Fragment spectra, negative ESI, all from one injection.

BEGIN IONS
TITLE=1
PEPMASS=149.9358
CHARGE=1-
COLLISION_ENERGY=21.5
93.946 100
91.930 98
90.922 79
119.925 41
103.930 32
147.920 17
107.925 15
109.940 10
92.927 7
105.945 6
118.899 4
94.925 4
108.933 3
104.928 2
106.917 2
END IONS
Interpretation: Likely inorganic or metal-containing ion. It comes off at 275 s.

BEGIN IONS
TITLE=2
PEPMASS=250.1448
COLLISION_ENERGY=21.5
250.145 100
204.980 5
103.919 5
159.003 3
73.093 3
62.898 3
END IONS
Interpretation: Likely inorganic or metal-containing ion. This scan alone may not settle the call. It comes off at 277 s.

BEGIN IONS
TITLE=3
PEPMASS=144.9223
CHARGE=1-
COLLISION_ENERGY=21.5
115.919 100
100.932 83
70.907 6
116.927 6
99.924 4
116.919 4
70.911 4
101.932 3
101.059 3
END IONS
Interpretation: Likely inorganic or metal-containing ion. It comes off at 276 s.

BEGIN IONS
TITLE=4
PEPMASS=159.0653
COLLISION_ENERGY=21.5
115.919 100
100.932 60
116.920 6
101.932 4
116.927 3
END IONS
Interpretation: Likely inorganic or metal-containing ion. The spectrum may be mixed. It comes off at 280 s.

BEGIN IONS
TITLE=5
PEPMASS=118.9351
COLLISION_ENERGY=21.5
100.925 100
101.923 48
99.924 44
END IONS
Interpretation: Likely inorganic or metal-containing ion. This scan alone may not settle the call. The spectrum may be mixed. It comes off at 283 s.

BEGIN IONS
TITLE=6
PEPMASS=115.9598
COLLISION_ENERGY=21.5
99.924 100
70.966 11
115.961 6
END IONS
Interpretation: Likely inorganic or metal-containing ion. This scan alone may not settle the call. The spectrum may be mixed. It comes off at 282 s.

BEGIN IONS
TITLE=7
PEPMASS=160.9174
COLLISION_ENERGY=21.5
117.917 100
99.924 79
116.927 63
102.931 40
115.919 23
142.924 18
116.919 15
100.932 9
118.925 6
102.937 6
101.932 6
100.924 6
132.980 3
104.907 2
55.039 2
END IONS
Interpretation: Likely inorganic or metal-containing ion. The spectrum may be mixed. It comes off at 275 s.

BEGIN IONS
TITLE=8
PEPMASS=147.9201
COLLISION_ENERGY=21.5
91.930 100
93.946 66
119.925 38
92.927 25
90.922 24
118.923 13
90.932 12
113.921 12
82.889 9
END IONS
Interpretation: Likely inorganic or metal-containing ion. It comes off at 283 s.

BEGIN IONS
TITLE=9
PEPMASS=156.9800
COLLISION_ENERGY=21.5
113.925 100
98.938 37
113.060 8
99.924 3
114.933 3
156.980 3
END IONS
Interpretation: Likely inorganic or metal-containing ion. It comes off at 277 s.

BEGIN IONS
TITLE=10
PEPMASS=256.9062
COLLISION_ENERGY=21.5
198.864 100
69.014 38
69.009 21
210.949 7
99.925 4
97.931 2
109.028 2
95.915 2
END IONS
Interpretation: Likely inorganic or metal-containing ion. This scan alone may not settle the call. It comes off at 281 s.

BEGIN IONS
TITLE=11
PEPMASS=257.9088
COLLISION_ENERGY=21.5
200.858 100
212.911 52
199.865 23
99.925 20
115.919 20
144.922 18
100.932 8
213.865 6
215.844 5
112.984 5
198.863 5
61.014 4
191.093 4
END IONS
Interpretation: Likely inorganic or metal-containing ion. It comes off at 278 s.

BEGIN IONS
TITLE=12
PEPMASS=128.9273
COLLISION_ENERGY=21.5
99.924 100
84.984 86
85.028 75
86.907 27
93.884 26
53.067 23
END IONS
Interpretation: Likely inorganic or metal-containing ion. This scan alone may not settle the call. The spectrum may be mixed. It comes off at 281 s.

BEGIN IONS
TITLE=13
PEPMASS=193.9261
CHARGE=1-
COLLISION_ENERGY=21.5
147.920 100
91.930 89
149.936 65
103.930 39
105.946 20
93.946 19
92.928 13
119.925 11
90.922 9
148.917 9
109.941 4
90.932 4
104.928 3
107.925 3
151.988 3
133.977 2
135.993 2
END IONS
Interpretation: Likely inorganic or metal-containing ion. It comes off at 281 s.

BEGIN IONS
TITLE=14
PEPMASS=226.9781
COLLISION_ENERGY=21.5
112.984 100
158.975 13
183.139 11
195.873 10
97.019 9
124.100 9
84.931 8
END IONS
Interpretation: Likely inorganic or metal-containing ion. It comes off at 279 s.

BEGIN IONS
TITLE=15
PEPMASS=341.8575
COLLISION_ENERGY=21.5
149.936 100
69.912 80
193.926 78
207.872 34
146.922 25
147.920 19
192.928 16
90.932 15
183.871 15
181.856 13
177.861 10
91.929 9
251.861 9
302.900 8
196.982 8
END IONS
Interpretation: Likely inorganic or metal-containing ion. It comes off at 277 s.

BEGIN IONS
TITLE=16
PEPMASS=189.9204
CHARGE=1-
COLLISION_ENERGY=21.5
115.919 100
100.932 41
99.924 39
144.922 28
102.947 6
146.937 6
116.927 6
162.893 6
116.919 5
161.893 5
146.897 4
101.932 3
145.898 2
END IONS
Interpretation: Likely inorganic or metal-containing ion. It comes off at 278 s.

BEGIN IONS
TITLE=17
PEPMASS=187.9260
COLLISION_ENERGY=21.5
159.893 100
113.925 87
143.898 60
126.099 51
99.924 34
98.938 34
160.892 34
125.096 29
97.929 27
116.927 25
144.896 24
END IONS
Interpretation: Likely inorganic or metal-containing ion. It comes off at 282 s.

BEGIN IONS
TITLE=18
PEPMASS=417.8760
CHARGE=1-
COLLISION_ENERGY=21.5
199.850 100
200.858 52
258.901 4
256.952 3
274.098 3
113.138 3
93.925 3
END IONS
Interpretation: Likely inorganic or metal-containing ion. It comes off at 275 s.

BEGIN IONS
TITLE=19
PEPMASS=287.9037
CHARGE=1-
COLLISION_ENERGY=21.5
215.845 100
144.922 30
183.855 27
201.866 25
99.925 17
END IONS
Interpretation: Likely inorganic or metal-containing ion. It comes off at 284 s.

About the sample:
Source: Solanum lycopersicum
Acquired on: Thermo Q Exactive Plus Orbitrap
Run details: material: roots; strain: Moneymaker; treatment: control (no waterlogging); method: C30 reversed phase, negative mode; extract: isopropanol/chloroform/methanol lipid extraction; chromatography: Reversed phase; Thermo Accucore C30 (150 x 2.1mm,2.6um)
Data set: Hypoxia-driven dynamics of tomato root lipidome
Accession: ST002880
